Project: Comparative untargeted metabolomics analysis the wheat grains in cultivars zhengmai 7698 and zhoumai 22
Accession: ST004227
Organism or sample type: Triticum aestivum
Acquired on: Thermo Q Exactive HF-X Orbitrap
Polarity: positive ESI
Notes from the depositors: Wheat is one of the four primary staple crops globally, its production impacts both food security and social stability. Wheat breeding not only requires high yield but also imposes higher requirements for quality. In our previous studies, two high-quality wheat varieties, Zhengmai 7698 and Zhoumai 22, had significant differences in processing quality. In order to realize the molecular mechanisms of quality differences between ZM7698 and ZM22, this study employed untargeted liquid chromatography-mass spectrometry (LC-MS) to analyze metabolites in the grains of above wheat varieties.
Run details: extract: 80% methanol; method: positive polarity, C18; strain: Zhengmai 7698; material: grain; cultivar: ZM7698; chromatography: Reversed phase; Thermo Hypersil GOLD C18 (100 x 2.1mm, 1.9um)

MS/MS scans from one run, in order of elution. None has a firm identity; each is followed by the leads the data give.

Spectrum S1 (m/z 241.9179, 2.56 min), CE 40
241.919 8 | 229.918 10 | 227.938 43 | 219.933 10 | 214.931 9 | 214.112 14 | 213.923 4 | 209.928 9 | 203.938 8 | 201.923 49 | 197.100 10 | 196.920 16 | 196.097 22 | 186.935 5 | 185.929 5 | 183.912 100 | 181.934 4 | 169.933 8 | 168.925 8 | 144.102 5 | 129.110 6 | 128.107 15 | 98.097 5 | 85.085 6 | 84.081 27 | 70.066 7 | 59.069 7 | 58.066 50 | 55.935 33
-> Reads as iron adduct ion (FeC3H6O7S+). Estimated probability 0.87. The spectrum may be mixed.

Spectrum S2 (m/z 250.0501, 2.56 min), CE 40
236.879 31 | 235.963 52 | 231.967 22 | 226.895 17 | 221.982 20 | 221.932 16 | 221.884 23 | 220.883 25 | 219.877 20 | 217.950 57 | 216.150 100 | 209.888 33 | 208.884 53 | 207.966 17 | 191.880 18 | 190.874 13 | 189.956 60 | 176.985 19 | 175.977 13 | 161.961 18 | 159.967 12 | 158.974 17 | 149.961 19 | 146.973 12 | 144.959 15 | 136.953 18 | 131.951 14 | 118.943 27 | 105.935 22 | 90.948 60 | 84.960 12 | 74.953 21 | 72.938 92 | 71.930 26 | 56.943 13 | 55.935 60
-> Likely inorganic or metal-containing ion. Estimated probability 0.80. The spectrum may be mixed.

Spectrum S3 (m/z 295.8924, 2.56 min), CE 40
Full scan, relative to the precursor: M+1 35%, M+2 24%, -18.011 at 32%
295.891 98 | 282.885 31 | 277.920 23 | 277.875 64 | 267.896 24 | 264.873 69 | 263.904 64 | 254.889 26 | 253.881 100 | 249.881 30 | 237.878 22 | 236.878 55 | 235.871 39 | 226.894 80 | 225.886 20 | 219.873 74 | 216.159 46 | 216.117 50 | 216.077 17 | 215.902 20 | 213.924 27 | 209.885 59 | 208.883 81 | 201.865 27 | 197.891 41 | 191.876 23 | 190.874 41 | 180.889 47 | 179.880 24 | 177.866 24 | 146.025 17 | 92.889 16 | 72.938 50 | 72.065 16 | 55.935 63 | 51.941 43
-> Likely inorganic or metal-containing ion. Estimated probability 0.80.
